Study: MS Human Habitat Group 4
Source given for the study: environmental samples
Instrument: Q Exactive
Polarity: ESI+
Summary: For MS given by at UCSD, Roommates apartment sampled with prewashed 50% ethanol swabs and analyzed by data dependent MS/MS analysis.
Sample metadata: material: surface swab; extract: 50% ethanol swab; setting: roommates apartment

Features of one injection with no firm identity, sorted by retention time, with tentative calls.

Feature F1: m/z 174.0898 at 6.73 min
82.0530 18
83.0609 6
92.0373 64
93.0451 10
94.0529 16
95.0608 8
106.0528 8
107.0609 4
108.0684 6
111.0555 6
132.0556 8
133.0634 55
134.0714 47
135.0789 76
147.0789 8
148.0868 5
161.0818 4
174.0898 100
Losses from the precursor: HCN to 147.0789. By mass alone: 134.0714 C7H8N3+, 132.0556 C7H6N3+, 107.0609 C6H7N2+, 95.0608 C5H7N2+. No formula scored well. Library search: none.

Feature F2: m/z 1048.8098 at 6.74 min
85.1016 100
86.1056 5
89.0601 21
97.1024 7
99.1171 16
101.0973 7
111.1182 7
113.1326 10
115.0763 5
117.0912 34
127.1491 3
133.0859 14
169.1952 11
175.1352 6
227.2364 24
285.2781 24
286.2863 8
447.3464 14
By mass alone: 169.1952 C12H25+, 117.0912 C6H13O2+, 113.1326 C8H17+, 99.1171 C7H15+, 89.0601 C4H9O2+, 85.1016 C6H13+. Possible markers: 89.0601 (polyethylene glycol unit). No formula scored well. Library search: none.

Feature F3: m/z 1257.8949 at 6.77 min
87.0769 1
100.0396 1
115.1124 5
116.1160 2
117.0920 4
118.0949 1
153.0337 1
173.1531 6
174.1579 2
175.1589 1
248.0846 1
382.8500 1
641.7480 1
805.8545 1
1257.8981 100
By mass alone: 115.1124 C7H15O+, 100.0396 C4H6NO2+. No formula scored well. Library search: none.

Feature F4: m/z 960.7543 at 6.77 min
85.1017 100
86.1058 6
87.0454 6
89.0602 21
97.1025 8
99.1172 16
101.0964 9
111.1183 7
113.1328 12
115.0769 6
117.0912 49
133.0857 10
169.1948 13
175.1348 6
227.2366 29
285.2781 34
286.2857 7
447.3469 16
By mass alone: 169.1948 C12H25+, 117.0912 C6H13O2+, 113.1328 C8H17+, 101.0964 C6H13O+, 99.1172 C7H15+, 89.0602 C4H9O2+, 85.1017 C6H13+. Possible markers: 89.0602 (polyethylene glycol unit). No formula scored well. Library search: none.

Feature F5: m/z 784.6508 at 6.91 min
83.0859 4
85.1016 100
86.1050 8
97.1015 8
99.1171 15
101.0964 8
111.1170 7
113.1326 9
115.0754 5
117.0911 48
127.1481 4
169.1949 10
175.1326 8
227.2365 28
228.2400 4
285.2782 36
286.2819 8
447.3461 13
By mass alone: 169.1949 C12H25+, 117.0911 C6H13O2+, 113.1326 C8H17+, 111.1170 C8H15+, 101.0964 C6H13O+, 99.1171 C7H15+, 97.1015 C7H13+, 85.1016 C6H13+. No formula scored well. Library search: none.

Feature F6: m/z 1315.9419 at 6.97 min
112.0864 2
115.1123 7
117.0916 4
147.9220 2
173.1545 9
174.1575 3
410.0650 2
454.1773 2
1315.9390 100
By mass alone: 173.1545 C10H21O2+, 117.0916 C6H13O2+, 115.1123 C7H15O+, 112.0864 C5H10N3+. No formula scored well. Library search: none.

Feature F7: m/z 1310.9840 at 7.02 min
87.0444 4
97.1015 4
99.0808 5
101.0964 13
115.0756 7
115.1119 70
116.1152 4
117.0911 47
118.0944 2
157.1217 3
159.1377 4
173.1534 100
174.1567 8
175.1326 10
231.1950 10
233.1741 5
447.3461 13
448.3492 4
By mass alone: 117.0911 C6H13O2+, 115.1119 C7H15O+, 115.0756 C6H11O2+, 101.0964 C6H13O+, 99.0808 C6H11O+. No formula scored well. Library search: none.

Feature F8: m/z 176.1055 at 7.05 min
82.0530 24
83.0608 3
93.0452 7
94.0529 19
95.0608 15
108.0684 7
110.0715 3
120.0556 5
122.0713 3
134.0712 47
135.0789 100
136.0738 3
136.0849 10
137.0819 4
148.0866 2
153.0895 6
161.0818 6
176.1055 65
By mass alone: 134.0712 C7H8N3+. No formula scored well. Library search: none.
